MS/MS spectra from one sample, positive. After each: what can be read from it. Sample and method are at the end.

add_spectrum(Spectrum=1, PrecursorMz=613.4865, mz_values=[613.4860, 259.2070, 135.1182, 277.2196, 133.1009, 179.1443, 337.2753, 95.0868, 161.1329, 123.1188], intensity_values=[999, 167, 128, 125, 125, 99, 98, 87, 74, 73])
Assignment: Tentative composition C39H65O5+. tR 629 s.
Peak formulas, by exact mass: 613.4860: precursor; 337.2753: C21H37O3+; 259.2070: C18H27O+; 179.1443: C12H19O+; 161.1329: C12H17+; 135.1182: C10H15+; 133.1009: C10H13+; 95.0868: C7H11+

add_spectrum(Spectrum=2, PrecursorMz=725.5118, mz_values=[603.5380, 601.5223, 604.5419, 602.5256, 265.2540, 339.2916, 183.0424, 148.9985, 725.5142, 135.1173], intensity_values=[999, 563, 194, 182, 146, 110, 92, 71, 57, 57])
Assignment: Ion C41H74O8P+, likely [M+H]+ of C41H73O8P; structure open. This scan alone may not settle the call. Estimated probability 0.86. tR 652 s.
Chance of each structure for C41H73O8P [M+H]+: CCCCCC=CCC=CCCCCCCCC(=O)OCC(COP(=O)(O)OCC)OC(=O)CCCCCCCC=CCC=CCCCCC (0.30); CCC=CCC=CCC=CCCCCCCCCCC(=O)OC(COC(=O)CCCCCCCC=CCCCCCC)COP(=O)(O)OCC (0.07); not listed (0.63)
Peak formulas, by exact mass: 725.5142: precursor; 603.5380: C39H71O4+; 601.5223: C39H69O4+; 339.2916: C21H39O3+; 265.2540: C18H33O+; 183.0424: C5H12O5P+; 135.1173: C10H15+

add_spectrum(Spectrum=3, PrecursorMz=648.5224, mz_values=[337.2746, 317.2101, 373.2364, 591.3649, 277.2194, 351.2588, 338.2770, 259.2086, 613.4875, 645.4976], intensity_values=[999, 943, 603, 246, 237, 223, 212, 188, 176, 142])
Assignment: Tentative composition C39H70NO6+. tR 631 s.

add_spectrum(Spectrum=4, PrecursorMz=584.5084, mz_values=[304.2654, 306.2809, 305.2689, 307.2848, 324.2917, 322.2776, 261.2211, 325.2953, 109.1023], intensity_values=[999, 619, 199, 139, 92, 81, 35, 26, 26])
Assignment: Ion C38H66NO3+, likely [M+H]+ of C38H65NO3; structure open. Estimated probability 0.83. tR 660 s.
Chance of each structure for C38H65NO3 [M+H]+: CCC=CCC=CCC=CCCCCCCCC(=O)NCCOC(=O)CCCCCCCC=CCC=CCCCCC (in silico) (0.11); not listed (0.89)
Peak formulas, by exact mass: 324.2917: C20H38NO2+; 322.2776: C20H36NO2+; 306.2809: C20H36NO+; 304.2654: C20H34NO+

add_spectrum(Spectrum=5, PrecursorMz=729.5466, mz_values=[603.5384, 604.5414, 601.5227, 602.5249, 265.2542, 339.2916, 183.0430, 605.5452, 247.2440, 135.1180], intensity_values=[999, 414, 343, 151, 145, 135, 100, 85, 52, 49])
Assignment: [M+H]+ of C41H77O8P; a weak lead is CCCCCC=CCC=CCCCCCCCC(=O)OC(COC(=O)CCCCCCCCCCCCCCCCC)COP(=O)(O)OCC or something close to it. Estimated probability 0.63. tR 637 s.
Chance of each structure for C41H77O8P [M+H]+: CCCCCC=CCC=CCCCCCCCC(=O)OC(COC(=O)CCCCCCCCCCCCCCCCC)COP(=O)(O)OCC (0.63); not listed (0.37)
Peak formulas, by exact mass: 603.5384: C39H71O4+; 601.5227: C39H69O4+; 339.2916: C21H39O3+; 265.2542: C18H33O+; 247.2440: C18H31+; 183.0430: C5H12O5P+; 135.1180: C10H15+

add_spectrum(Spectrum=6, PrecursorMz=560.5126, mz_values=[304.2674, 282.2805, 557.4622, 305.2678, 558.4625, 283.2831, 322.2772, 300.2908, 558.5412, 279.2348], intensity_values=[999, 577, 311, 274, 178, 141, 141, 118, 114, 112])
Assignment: Formula: undetermined. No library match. tR 682 s.

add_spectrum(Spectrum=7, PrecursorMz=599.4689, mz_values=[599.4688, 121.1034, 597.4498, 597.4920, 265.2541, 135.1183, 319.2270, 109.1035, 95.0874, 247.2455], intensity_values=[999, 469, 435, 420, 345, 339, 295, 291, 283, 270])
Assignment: Tentative composition C36H64NaO5+. This scan alone may not settle the call. tR 629 s.

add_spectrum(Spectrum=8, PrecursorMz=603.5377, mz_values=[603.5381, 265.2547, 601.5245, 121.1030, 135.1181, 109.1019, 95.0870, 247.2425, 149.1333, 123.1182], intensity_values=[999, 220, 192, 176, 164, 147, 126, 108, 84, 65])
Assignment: Tentative composition C39H71O4+. This spectrum alone may not be enough to confirm it. Estimated probability 0.51. tR 638 s.
Peak formulas, by exact mass: 603.5381: precursor; 265.2547: C18H33O+; 247.2425: C18H31+; 149.1333: C11H17+; 135.1181: C10H15+; 123.1182: C9H15+; 109.1019: C8H13+; 95.0870: C7H11+

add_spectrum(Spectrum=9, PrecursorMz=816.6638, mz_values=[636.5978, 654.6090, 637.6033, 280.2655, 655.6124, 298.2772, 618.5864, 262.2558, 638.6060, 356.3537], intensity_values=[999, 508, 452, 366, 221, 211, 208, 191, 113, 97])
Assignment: A weak lead: HexCer 40:1;O4, C46H89NO10, [M+H]+. This scan alone may not settle the call. Estimated probability 0.54. tR 680 s.
Peak formulas, by exact mass: 654.6090: C40H80NO5+; 636.5978: C40H78NO4+; 618.5864: C40H76NO3+; 356.3537: C22H46NO2+; 298.2772: C18H36NO2+; 280.2655: C18H34NO+; 262.2558: C18H32N+

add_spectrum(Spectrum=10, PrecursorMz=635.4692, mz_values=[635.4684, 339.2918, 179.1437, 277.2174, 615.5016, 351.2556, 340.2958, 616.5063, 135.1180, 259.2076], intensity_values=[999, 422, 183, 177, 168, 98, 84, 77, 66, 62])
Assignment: Tentative composition C39H64NaO5+. tR 651 s.
Peak formulas, by exact mass: 635.4684: precursor; 351.2556: C21H35O4+; 339.2918: C21H39O3+; 277.2174: C18H29O2+; 259.2076: C18H27O+; 179.1437: C12H19O+; 135.1180: C10H15+

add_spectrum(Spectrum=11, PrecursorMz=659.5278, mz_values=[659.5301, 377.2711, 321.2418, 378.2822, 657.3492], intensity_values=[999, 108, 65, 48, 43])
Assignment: Tentative composition C39H72NaO6+. This scan alone may not settle the call. Estimated probability 0.53. tR 688 s.
Peak formulas, by exact mass: 659.5301: precursor; 377.2711: C23H37O4+; 321.2418: C18H34NaO3+

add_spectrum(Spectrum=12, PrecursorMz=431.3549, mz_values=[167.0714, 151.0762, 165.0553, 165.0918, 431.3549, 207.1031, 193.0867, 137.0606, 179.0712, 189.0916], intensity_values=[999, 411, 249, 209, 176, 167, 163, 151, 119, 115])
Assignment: Tentative composition C28H47O3+. This scan alone may not settle the call. Estimated probability 0.70. tR 637 s.
Chance of each structure for C28H46O3 [M+H]+: CC1=C(C)C2=C(CCC(C)(CCCC(C)CCCC(C)CCCC(C)C)O2)C(=O)C1=O (0.07); CC(=CCC1=C(O)C(C)=C(C)C(=O)C1=O)CCCC(C)CCCC(C)CCCC(C)C (0.04); Cc1c(O)cc2c(c1C)OC(C)(CCCC(C)CCCC(C)CCCC(C)C)CC2=O (0.03); not listed (0.86)
Peak formulas, by exact mass: 431.3549: precursor; 207.1031: C12H15O3+; 193.0867: C11H13O3+; 189.0916: C12H13O2+; 179.0712: C10H11O3+; 167.0714: C9H11O3+; 165.0918: C10H13O2+; 165.0553: C9H9O3+; 151.0762: C9H11O2+; 137.0606: C8H9O2+

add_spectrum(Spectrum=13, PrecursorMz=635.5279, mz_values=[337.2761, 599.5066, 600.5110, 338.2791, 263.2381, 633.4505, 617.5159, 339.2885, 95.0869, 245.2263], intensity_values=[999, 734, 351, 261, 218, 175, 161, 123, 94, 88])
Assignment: Tentative composition C39H71O6+. tR 635 s.
Peak formulas, by exact mass: 617.5159: C39H69O5+ loss of H2O; 599.5066: C39H67O4+ loss of 2 H2O; 337.2761: C21H37O3+; 263.2381: C18H31O+; 245.2263: C18H29+; 95.0869: C7H11+

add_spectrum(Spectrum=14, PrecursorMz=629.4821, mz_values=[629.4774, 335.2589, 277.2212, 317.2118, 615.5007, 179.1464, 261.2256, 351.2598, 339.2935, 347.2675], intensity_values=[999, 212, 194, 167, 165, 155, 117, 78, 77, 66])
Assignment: Formula: undetermined. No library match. tR 649 s.

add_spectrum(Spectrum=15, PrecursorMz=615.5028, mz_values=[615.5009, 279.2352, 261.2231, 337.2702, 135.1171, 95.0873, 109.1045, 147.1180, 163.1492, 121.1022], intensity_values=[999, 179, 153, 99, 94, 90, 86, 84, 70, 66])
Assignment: Tentative composition C39H67O5+. This scan alone may not settle the call. tR 645 s.

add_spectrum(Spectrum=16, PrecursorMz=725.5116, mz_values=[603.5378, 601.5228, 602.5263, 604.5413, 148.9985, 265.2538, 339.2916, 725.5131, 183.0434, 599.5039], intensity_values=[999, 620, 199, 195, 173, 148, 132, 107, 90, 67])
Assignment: Ion C41H74O8P+, likely [M+H]+ of C41H73O8P; structure open. This scan alone may not settle the call. Estimated probability 0.88. tR 621 s.
Chance of each structure for C41H73O8P [M+H]+: CCCCCC=CCC=CCCCCCCCC(=O)OCC(COP(=O)(O)OCC)OC(=O)CCCCCCCC=CCC=CCCCCC (0.30); CCC=CCC=CCC=CCCCCCCCCCC(=O)OC(COC(=O)CCCCCCCC=CCCCCCC)COP(=O)(O)OCC (0.07); not listed (0.63)
Peak formulas, by exact mass: 725.5131: precursor; 603.5378: C39H71O4+; 601.5228: C39H69O4+; 599.5039: C39H67O4+; 339.2916: C21H39O3+; 265.2538: C18H33O+; 183.0434: C5H12O5P+

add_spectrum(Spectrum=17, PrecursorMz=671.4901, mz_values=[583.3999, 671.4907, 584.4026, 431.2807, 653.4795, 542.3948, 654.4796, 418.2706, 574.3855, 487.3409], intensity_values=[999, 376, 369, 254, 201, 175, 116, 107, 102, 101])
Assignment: Tentative composition C39H68NaO7+. tR 617 s.
Peak formulas, by exact mass: 671.4907: precursor; 653.4795: C39H66NaO6+ loss of H2O; 583.3999: C34H56NaO6+ loss of C5H12O; 574.3855: C32H55NaO7+•; 542.3948: C32H55NaO5+•; 487.3409: C28H48NaO5+; 418.2706: C23H39NaO5+•

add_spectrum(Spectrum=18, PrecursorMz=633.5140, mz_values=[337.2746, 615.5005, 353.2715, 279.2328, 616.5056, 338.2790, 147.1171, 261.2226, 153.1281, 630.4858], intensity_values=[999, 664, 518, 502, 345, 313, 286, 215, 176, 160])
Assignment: Tentative composition C39H69O6+. tR 645 s.
Peak formulas, by exact mass: 616.5056: C39H68O5+•; 615.5005: C39H67O5+ loss of H2O; 353.2715: C21H37O4+; 337.2746: C21H37O3+; 279.2328: C18H31O2+; 261.2226: C18H29O+; 153.1281: C10H17O+; 147.1171: C11H15+

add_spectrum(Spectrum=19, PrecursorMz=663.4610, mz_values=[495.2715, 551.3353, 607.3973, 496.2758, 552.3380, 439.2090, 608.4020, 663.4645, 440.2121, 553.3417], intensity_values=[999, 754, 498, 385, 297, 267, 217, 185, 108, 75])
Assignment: [M+H]+ of C42H63O4P, probably Tris(2,4-di-tert-butylphenyl)phosphate, CC(C)(C)c1ccc(OP(=O)(Oc2ccc(C(C)(C)C)cc2C(C)(C)C)Oc2ccc(C(C)(C)C)cc2C(C)(C)C)c(C(C)(C)C)c1. Likely class: Organic phosphoric acids and derivatives. Estimated probability 0.84. tR 705 s.
Chance of each structure for C42H63O4P [M+H]+: Tris(2,4-di-tert-butylphenyl)phosphate, CC(C)(C)c1ccc(OP(=O)(Oc2ccc(C(C)(C)C)cc2C(C)(C)C)Oc2ccc(C(C)(C)C)cc2C(C)(C)C)c(C(C)(C)C)c1 (0.84); not listed (0.16)
Peak formulas, by exact mass: 663.4645: precursor; 607.3973: C38H56O4P+ loss of C4H8; 495.2715: C30H40O4P+

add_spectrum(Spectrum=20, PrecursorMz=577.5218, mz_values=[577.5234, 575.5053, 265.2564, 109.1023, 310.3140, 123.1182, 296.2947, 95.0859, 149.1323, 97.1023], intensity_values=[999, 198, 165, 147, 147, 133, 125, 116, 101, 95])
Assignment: Tentative composition C37H69O4+. This scan alone may not settle the call. tR 650 s.

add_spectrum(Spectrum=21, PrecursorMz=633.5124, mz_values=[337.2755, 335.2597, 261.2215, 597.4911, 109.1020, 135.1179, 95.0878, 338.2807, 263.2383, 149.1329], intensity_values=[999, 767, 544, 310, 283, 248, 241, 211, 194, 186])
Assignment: [M+H]+ of C39H68O6; a weak lead is CCCCCC=CCC=CCCCCCCCC(=O)OCC(COO)OC(=O)CCCCCCCC=CCC=CCCCCC or something close to it. Likely class: Glycerolipids. Estimated probability 0.52. tR 621 s.
Peak formulas, by exact mass: 597.4911: C39H65O4+ loss of 2 H2O; 337.2755: C21H37O3+; 335.2597: C21H35O3+; 263.2383: C18H31O+; 261.2215: C18H29O+; 149.1329: C11H17+; 135.1179: C10H15+; 109.1020: C8H13+

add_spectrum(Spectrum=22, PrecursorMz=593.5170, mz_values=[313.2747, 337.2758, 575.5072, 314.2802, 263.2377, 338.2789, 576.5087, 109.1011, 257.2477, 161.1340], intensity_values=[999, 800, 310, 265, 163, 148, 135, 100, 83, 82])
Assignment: Tentative composition C37H69O5+. tR 634 s.
Peak formulas, by exact mass: 575.5072: C37H67O4+ loss of H2O; 337.2758: C21H37O3+; 313.2747: C19H37O3+; 263.2377: C18H31O+; 257.2477: C16H33O2+; 161.1340: C12H17+; 109.1011: C8H13+

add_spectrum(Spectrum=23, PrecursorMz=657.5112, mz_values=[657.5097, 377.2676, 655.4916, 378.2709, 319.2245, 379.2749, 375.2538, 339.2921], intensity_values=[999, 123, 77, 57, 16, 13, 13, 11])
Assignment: Tentative composition C39H70NaO6+. tR 661 s.
Peak formulas, by exact mass: 657.5097: precursor; 377.2676: C21H38NaO4+; 339.2921: C21H39O3+; 319.2245: C18H32NaO3+

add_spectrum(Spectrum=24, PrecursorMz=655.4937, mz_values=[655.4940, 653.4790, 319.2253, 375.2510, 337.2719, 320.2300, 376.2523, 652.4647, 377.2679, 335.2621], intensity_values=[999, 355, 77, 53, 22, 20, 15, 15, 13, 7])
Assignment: Tentative composition C39H68NaO6+. tR 620 s.

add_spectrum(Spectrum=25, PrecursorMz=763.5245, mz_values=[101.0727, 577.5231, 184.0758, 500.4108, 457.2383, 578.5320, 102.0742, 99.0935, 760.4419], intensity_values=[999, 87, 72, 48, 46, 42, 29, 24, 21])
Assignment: Tentative composition C42H77NaO8P+. Another ion of the same compound would help confirm this. tR 705 s.

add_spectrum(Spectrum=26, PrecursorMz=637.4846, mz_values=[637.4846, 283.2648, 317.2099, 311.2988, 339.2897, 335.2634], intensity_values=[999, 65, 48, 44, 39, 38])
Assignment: Tentative composition C39H66NaO5+. This scan alone may not settle the call. Estimated probability 0.72. tR 670 s.
Peak formulas, by exact mass: 637.4846: precursor; 317.2099: C18H30NaO3+; 283.2648: C18H35O2+

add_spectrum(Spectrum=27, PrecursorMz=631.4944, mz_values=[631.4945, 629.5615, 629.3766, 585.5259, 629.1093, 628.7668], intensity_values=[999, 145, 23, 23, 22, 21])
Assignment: Tentative composition C37H68NaO6+. This scan alone may not settle the call. tR 665 s.

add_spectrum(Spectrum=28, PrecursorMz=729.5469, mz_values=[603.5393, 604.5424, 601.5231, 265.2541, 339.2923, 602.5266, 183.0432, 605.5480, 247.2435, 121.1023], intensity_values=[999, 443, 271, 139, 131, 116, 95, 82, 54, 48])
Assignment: [M+H]+ of C41H77O8P; a weak lead is CCCCCC=CCC=CCCCCCCCC(=O)OC(COC(=O)CCCCCCCCCCCCCCCCC)COP(=O)(O)OCC or something close to it. Estimated probability 0.62. tR 670 s.
Chance of each structure for C41H77O8P [M+H]+: CCCCCC=CCC=CCCCCCCCC(=O)OC(COC(=O)CCCCCCCCCCCCCCCCC)COP(=O)(O)OCC (0.62); not listed (0.38)
Peak formulas, by exact mass: 603.5393: C39H71O4+; 601.5231: C39H69O4+; 339.2923: C21H39O3+; 265.2541: C18H33O+; 247.2435: C18H31+; 183.0432: C5H12O5P+; 121.1023: C9H13+

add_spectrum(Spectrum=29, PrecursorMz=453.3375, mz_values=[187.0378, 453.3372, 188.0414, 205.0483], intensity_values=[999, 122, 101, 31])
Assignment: Tentative composition C28H46NaO3+. Estimated probability 0.58. tR 638 s.
Chance of each structure for C28H46O3 [M+Na]+: Cc1c(O)cc2c(c1C=O)OC(C)(CCCC(C)CCCC(C)CCCC(C)C)CC2 (0.11); Cc1cc(O)c(C=O)c2c1OC(C)(CCCC(C)CCCC(C)CCCC(C)C)CC2 (0.10); CC(=O)c1c(O)ccc2c1OC(C)(CCCC(C)CCCC(C)CCCC(C)C)CC2 (0.06); CC(=O)c1cc2c(cc1O)OC(C)(CCCC(C)CCCC(C)CCCC(C)C)CC2 (0.04); not listed (0.69)
Peak formulas, by exact mass: 453.3372: precursor; 187.0378: C9H8NaO3+

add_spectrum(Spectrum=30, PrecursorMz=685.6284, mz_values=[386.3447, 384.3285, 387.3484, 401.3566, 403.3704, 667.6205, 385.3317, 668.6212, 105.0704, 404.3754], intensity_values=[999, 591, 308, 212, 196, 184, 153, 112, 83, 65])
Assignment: Tentative composition C44H81N2O3+. Estimated probability 0.59. tR 663 s.
Chance of each structure for C44H80N2O3 [M+H]+: CCCCCCCCCCCCCCCCCC(=O)NCc1cccc(CNC(=O)CCCCCCCCCCC(O)CCCCCC)c1 (0.26); not listed (0.74)
Peak formulas, by exact mass: 668.6212: C44H80N2O2+•; 667.6205: C44H79N2O2+ loss of H2O; 403.3704: C26H47N2O+; 401.3566: C26H45N2O+; 386.3447: C26H44NO+; 384.3285: C26H42NO+; 105.0704: C8H9+

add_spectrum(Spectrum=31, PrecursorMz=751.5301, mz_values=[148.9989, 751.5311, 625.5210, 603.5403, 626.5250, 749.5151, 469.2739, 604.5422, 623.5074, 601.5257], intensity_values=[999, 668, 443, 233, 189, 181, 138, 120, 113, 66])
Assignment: Ion C41H77NaO8P+, likely [M+Na]+ of C41H77O8P; structure open. Likely class: Glycerophospholipids. Estimated probability 0.99. tR 679 s.
Chance of each structure for C41H77O8P [M+Na]+: CCCCCCCCC=CCCCCCCCC(=O)OCC(COP(=O)(O)OCC)OC(=O)CCCCCCCC=CCCCCCCCC (0.30); CCCCCCCCC=CCCCCCCCC(=O)OCC(COP(=O)(OC)OC)OC(=O)CCCCCCCC=CCCCCCCCC (0.07); not listed (0.63)
Peak formulas, by exact mass: 751.5311: precursor; 603.5403: C39H71O4+; 601.5257: C39H69O4+; 148.9989: C2H7NaO4P+

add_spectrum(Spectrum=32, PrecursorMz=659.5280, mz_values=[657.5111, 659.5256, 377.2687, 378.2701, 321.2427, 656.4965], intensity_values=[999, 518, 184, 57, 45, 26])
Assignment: The ion is C39H72NaO6+. tR 660 s.

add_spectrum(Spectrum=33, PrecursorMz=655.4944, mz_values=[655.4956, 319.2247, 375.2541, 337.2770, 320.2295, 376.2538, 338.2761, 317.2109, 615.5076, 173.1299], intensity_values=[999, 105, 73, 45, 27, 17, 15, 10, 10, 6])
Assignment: Ion C39H68NaO6+, likely [M+Na]+ of C39H68O6; structure open. Estimated probability 0.77. tR 647 s.
Peak formulas, by exact mass: 655.4956: precursor; 337.2770: C21H37O3+; 319.2247: C18H32NaO3+

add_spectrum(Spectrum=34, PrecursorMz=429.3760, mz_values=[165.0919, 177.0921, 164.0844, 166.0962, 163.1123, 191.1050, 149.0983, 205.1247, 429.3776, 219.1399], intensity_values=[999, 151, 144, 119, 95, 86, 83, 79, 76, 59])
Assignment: Ion C29H49O2+, likely [M+H]+ of C29H48O2; structure open. Likely class: Prenol lipids. Estimated probability 0.73. tR 666 s.
Chance of each structure for C29H48O2 [M+H]+: C=C(C)CCCC(C)CCCC(C)CCCC1(C)CCc2c(C)c(O)c(C)c(C)c2O1 (0.30); C=C(C)C(CCC(C)CCCC(C)C)CCC1(C)CCc2c(C)c(O)c(C)c(C)c2O1 (0.03); not listed (0.67)
Peak formulas, by exact mass: 429.3776: precursor; 219.1399: C14H19O2+; 205.1247: C13H17O2+; 177.0921: C11H13O2+; 165.0919: C10H13O2+; 164.0844: C10H12O2+•; 163.1123: C11H15O+

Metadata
Source given for the study: food metagenome
Instrument: maXis
Material: food
Method: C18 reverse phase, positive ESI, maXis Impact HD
Extract: ethanol-water
Title: GFOP - Food - Plate1-26;28
MassIVE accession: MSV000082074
